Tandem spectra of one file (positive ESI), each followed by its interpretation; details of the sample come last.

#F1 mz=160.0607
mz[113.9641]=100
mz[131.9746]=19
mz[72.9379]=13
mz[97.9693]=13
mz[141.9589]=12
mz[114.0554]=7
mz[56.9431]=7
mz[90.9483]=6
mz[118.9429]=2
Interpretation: Tentative composition C6H10NO4+. The call may need more than this one scan. Some main peaks are unassigned, so the spectrum may be mixed. Retention time: 2.8 min.

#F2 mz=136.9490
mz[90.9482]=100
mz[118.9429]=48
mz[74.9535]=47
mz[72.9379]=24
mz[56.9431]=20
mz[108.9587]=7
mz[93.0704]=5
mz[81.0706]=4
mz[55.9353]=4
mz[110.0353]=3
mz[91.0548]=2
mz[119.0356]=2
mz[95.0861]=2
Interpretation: Likely inorganic or metal-containing ion. (p = 0.80). Retention time: 3.6 min.

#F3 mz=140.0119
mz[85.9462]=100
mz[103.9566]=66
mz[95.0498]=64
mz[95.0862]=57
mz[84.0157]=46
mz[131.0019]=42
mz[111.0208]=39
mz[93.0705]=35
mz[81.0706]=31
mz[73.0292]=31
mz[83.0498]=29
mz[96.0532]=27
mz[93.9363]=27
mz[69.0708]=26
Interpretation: By mass alone: 73.0292 C3H5O2+. No formula scored well. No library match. Retention time: 0.3 min.

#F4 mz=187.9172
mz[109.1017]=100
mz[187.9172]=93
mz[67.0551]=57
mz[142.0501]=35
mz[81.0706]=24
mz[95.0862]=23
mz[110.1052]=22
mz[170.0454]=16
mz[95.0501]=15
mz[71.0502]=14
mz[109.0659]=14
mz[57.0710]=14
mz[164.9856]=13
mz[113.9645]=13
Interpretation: No formula scored well. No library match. Retention time: 4.3 min.

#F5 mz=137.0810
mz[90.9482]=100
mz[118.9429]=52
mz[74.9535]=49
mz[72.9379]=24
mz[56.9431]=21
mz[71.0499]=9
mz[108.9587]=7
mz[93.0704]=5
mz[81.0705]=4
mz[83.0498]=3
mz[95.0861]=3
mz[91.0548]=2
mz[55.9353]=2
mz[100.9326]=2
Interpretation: Ion C5H13O4+, likely [M+H]+ of C5H12O4; structure open. Some main peaks are unassigned, so the spectrum may be mixed. Retention time: 0.4 min.

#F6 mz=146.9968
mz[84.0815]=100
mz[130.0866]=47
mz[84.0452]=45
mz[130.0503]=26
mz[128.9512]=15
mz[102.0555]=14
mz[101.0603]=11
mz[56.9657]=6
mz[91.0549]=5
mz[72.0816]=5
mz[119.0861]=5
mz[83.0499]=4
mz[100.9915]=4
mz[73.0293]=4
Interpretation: No formula scored well. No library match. Retention time: 1.4 min.

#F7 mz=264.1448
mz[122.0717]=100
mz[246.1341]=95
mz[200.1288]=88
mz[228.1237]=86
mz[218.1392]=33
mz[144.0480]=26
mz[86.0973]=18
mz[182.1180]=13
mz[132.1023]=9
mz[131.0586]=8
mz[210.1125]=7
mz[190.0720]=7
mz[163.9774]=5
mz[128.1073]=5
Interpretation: Ion C11H22NO6+, likely [M+H]+ of C11H21NO6; structure open. Class: Carboxylic acids and derivatives. (p = 0.95). Retention time: 6.0 min.
Possible structures for C11H21NO6 [M+H]+ (probability): CC(C)CC(NCC(=O)C(O)C(O)CO)C(=O)O (11%) | CC(C)CC(NCC1(O)OCC(O)C1O)C(=O)O (in silico) (6%) | not listed (83%)
Peak assignments: 246.1341 C11H20NO5+ (loss of H2O) | 228.1237 C11H18NO4+ (loss of 2 H2O) | 218.1392 C10H20NO4+ (loss of CH2O2) | 210.1125 C11H16NO3+ (loss of 3 H2O) | 200.1288 C10H18NO3+ (loss of CH2O2 + H2O) | 190.0720 C7H12NO5+ (loss of C4H10O) | 182.1180 C10H16NO2+ (loss of CH6O4) | 132.1023 C6H14NO2+ | 128.1073 C7H14NO+ | 86.0973 C5H12N+

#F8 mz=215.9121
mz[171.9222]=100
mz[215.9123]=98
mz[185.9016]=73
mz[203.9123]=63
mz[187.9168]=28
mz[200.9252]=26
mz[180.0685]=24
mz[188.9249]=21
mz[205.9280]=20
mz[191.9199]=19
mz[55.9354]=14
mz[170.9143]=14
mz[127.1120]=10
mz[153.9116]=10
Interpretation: Probably not a sample metabolite as such: iron adduct ion, FeC2H5O6Cl+. (p = 0.84). Retention time: 0.4 min.

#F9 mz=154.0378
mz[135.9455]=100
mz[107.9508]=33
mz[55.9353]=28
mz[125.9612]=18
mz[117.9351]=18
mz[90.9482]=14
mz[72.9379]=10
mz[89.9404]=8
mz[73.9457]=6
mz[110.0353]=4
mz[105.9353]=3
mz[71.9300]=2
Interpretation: Likely inorganic or metal-containing ion. (p = 0.80). Retention time: 4.4 min.

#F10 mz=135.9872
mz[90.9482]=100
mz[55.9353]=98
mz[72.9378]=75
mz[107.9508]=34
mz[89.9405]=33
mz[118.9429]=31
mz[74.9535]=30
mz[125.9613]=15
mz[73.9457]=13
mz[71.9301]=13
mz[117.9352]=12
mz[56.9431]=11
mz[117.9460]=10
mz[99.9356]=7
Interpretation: Likely inorganic or metal-containing ion. (p = 0.80). Retention time: 2.1 min.

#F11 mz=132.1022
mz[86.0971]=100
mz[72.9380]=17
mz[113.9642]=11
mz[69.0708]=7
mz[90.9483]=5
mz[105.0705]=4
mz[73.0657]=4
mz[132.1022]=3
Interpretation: Tentatively Isoleucine, CCC(C)C(N)C(=O)O or a related isomer (C6H13NO2, [M+H]+). Class: Carboxylic acids and derivatives. (p = 0.51). Retention time: 6.3 min.
Possible structures for C6H13NO2 [M+H]+ (probability): Isoleucine, CCC(C)C(N)C(=O)O (51%) | Leucine, CC(C)CC(N)C(=O)O (6%) | not listed (43%)
Peak assignments: 132.1022 C6H14NO2+ (precursor) | 86.0971 C5H12N+ (loss of CH2O2) | 69.0708 C5H9+ (loss of CH5NO2)

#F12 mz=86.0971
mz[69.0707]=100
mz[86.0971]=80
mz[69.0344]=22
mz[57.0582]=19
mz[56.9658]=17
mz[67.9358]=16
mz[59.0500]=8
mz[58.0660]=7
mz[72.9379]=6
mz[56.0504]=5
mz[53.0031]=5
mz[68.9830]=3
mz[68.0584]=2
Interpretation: Ion C5H12N+, likely [M+H]+ of C5H11N; structure open. (p = 0.81). Retention time: 2.2 min.
Possible structures for C5H11N [M+H]+ (probability): Piperidine, C1CCNCC1 (16%) | pentan-2-imine, CCCC(C)=N (4%) | 2-Methylpyrrolidine, CC1CCCN1 (3%) | not listed (77%)
Peak assignments: 86.0971 C5H12N+ (precursor) | 69.0707 C5H9+ (loss of NH3) | 58.0660 C3H8N+ (loss of C2H4) | 56.0504 C3H6N+ (loss of C2H6)

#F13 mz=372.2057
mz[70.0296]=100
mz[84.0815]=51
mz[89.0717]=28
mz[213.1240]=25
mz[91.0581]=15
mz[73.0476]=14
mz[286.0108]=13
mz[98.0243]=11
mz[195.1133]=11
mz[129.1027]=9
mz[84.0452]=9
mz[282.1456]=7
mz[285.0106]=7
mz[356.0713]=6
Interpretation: Likely metal adduct ion. This scan alone may not settle the call. (p = 0.92). Retention time: 6.3 min.

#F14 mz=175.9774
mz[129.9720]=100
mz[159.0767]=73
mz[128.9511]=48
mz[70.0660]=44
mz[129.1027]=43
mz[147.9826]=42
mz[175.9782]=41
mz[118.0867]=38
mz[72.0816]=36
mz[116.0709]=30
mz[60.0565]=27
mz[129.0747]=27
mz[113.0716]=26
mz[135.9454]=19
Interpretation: Probably not a sample metabolite as such: iron adduct ion, FeC4H8O4+. (p = 0.97). Retention time: 1.4 min.

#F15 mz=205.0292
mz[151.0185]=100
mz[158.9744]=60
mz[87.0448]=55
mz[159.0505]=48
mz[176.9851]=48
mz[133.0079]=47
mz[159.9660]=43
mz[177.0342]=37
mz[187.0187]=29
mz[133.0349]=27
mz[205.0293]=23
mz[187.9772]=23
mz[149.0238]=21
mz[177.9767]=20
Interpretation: Neutral losses: H2O to 187.0187, CO to 177.0342. By mass alone: 87.0448 C4H7O2+. No formula scored well. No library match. Retention time: 1.4 min.

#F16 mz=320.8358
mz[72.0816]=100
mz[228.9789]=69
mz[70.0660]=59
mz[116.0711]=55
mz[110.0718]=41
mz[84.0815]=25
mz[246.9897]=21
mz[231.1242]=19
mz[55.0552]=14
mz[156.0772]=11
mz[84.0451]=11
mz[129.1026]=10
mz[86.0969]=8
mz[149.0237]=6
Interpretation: By mass alone: 116.0711 C5H10NO2+, 110.0718 C5H8N3+, 86.0969 C5H12N+, 84.0815 C5H10N+, 84.0451 C4H6NO+, 72.0816 C4H10N+, 70.0660 C4H8N+, 55.0552 C4H7+. No formula scored well. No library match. Retention time: 6.4 min.

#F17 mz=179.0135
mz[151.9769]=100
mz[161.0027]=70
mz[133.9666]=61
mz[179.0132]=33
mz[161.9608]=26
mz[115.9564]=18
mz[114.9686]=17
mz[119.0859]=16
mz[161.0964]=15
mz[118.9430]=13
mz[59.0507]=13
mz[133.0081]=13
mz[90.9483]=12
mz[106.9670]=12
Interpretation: Likely inorganic or metal-containing ion. (p = 0.65). Retention time: 1.4 min.

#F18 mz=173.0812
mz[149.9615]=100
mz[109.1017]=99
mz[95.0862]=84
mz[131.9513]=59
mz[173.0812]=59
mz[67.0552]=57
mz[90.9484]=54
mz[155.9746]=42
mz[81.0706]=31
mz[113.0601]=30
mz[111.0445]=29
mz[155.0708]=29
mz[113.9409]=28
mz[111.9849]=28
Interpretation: Composition C8H13O4+; not identified further. Possibly formed in the source. Retention time: 2.7 min.

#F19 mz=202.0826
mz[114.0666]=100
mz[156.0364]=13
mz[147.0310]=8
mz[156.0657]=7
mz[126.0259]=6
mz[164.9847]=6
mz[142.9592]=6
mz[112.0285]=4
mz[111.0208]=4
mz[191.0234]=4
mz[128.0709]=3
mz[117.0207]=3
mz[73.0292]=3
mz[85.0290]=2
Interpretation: By mass alone: 114.0666 C4H8N3O+. Candidate ion formulas, none certain: C7H12N3O4+, score 0.22. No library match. Retention time: 0.3 min.

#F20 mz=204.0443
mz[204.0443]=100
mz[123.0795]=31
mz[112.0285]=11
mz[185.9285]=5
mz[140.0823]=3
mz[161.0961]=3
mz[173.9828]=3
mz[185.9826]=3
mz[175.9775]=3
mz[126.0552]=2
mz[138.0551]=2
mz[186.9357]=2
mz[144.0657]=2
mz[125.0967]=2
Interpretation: By mass alone: 144.0657 C6H10NO3+, 140.0823 C6H10N3O+. No formula scored well. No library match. Retention time: 1.1 min.

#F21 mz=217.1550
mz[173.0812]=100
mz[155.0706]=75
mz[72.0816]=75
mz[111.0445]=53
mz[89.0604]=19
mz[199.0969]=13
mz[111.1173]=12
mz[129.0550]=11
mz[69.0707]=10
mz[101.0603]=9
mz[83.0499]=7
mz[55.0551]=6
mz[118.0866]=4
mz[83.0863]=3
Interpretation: Ion C10H21N2O3+, likely [M+H]+ of C10H20N2O3; structure open. Retention time: 4.0 min.

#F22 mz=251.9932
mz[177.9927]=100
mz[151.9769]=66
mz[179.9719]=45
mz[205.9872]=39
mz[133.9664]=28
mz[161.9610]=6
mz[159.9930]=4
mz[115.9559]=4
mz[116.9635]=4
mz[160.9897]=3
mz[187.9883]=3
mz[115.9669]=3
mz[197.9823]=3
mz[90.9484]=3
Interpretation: Likely inorganic or metal-containing ion. (p = 0.80). Retention time: 1.4 min.

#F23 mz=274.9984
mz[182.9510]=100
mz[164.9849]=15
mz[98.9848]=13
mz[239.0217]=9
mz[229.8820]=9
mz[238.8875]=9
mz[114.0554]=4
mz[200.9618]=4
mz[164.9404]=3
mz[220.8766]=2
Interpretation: Likely inorganic or metal-containing ion. (p = 0.80). Retention time: 0.3 min.

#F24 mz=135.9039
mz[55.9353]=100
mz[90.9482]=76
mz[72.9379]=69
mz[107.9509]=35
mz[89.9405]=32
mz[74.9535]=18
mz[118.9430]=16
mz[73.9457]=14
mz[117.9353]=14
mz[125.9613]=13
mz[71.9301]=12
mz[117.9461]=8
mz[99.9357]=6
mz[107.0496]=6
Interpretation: Likely inorganic or metal-containing ion. (p = 0.80). Retention time: 2.6 min.

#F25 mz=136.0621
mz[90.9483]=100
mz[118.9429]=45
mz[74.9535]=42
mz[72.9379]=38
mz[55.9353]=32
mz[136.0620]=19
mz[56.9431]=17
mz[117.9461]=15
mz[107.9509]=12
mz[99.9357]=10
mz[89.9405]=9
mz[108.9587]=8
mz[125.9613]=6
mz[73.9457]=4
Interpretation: Tentative composition C5H6N5+. Some main peaks are unassigned, so the spectrum may be mixed. Retention time: 0.7 min.

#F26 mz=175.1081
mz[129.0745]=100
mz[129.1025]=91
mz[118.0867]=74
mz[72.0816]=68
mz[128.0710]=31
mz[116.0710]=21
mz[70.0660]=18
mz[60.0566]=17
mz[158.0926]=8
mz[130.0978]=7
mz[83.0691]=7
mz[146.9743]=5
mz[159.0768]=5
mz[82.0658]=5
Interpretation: Tentatively Gly-Val, CC(C)C(NC(=O)CN)C(=O)O or a related isomer (C7H14N2O3, [M+H]+). Class: Carboxylic acids and derivatives. (p = 0.52). Retention time: 1.3 min.
Possible structures for C7H14N2O3 [M+H]+ (probability): Gly-Val, CC(C)C(NC(=O)CN)C(=O)O (52%) | not listed (48%)
Peak assignments: 159.0768 C6H11N2O3+ (loss of CH4) | 129.1025 C6H13N2O+ (loss of CH2O2) | 128.0710 C6H10NO2+ (loss of CH5NO) | 118.0867 C5H12NO2+ (loss of C2H3NO) | 116.0710 C5H10NO2+ (loss of C2H5NO) | 82.0658 C5H8N+ (loss of C2H7NO3) | 72.0816 C4H10N+ | 70.0660 C4H8N+

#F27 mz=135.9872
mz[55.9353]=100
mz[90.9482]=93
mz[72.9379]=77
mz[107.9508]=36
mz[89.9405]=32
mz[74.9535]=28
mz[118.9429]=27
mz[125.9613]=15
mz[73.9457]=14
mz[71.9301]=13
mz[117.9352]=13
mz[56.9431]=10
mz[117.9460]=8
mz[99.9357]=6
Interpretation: Likely inorganic or metal-containing ion. (p = 0.80). Retention time: 2.6 min.

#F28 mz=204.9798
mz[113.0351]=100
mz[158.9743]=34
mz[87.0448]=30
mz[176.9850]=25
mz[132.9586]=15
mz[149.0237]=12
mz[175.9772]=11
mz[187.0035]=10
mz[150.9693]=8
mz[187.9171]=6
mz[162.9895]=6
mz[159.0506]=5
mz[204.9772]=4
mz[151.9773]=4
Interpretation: Neutral losses: CO to 176.9850, CH2O2 to 158.9743. No formula scored well. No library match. Retention time: 1.7 min.

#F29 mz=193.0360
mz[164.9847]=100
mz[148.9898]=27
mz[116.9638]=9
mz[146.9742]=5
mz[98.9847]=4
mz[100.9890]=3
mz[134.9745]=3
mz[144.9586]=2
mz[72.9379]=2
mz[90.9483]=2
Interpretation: Likely inorganic or metal-containing ion. (p = 0.80). Retention time: 0.4 min.

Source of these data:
Organism: Mus musculus
Instrument: Q-Exactive
Study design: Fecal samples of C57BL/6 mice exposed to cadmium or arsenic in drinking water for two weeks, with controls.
Sample metadata: time: 2 weeks exposure; material: feces; strain: C57BL/6; medium: drinking water; method: nanoLC Q-Exactive positive DDA
Data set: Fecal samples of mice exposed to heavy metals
